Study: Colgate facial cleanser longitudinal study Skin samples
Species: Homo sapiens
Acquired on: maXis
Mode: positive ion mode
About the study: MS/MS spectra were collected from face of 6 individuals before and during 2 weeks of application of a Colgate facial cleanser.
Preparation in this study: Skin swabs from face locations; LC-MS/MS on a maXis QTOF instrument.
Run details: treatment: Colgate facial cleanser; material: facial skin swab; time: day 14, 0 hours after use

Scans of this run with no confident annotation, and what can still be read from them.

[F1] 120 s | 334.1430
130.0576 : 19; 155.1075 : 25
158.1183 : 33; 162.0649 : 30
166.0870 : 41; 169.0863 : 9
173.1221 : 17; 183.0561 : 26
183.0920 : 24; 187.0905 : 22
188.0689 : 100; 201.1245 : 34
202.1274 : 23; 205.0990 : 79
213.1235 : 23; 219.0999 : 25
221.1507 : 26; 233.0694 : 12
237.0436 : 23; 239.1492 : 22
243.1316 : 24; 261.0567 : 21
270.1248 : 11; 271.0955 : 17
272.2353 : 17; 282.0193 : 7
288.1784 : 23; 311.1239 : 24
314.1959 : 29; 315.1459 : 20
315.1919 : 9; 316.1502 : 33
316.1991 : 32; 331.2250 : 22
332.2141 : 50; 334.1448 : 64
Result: Losses from the precursor: C5H7NO3 to 205.0990. Small ions: 158.1183 C8H16NO2+, 155.1075 C9H15O2+.

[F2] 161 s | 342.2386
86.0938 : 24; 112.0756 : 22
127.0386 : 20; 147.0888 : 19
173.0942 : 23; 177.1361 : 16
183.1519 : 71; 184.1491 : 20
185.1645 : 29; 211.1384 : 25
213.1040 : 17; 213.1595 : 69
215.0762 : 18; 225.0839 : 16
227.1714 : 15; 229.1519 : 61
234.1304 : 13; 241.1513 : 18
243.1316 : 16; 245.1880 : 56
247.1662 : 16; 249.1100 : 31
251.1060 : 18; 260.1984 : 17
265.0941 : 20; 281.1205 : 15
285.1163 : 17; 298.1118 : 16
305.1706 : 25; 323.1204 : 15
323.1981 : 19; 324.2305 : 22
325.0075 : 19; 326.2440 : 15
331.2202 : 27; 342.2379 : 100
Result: Tentative composition C17H32N3O4+. A better scan would help confirm this. Some main peaks are unassigned, so the spectrum may be mixed.

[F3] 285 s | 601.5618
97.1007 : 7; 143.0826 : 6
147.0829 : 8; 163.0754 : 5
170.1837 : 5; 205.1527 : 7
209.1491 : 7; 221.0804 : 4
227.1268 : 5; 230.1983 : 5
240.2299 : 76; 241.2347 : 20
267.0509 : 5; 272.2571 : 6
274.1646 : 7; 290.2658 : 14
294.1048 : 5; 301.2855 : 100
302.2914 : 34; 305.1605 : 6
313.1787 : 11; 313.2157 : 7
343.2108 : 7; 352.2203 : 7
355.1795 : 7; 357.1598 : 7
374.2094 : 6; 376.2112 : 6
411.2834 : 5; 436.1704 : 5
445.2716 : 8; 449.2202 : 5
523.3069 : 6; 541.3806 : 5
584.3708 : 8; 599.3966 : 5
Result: Likely formula C17H36N2O2 ([2M+H]+, ion C34H73N4O4+). This ion alone may not settle the call.
Fragment ions: m/z 97.1007 C7H13+ | m/z 143.0826 C6H11N2O2+ | m/z 163.0754 C10H11O2+ | m/z 205.1527 C9H21N2O3+ | m/z 209.1491 C8H21N2O4+ | m/z 227.1268 C12H19O4+ | m/z 272.2571 C16H34NO2+ | m/z 301.2855 C17H37N2O2+ | m/z 313.2157 C21H29O2+

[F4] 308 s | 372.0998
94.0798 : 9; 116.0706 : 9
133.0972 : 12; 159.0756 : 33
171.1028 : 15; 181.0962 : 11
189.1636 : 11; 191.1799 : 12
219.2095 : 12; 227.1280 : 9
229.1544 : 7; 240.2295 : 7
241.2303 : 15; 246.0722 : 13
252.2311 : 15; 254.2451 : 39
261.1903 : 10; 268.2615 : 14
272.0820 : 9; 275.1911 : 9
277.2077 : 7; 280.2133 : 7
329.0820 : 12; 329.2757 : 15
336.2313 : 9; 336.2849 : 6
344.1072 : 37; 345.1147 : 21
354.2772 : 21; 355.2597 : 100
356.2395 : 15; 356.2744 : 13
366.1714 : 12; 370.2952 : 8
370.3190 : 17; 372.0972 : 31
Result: Losses from the precursor: CO to 344.1072. Small ions: 116.0706 C5H10NO2+.

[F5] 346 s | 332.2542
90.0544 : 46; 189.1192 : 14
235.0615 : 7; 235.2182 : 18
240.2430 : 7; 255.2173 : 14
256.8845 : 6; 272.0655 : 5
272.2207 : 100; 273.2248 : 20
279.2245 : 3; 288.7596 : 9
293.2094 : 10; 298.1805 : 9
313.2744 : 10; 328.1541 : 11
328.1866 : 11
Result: Small ions: 90.0544 C3H8NO2+. Ranked ion formulas (unconfirmed): C16H34N3O4+, score 0.13.
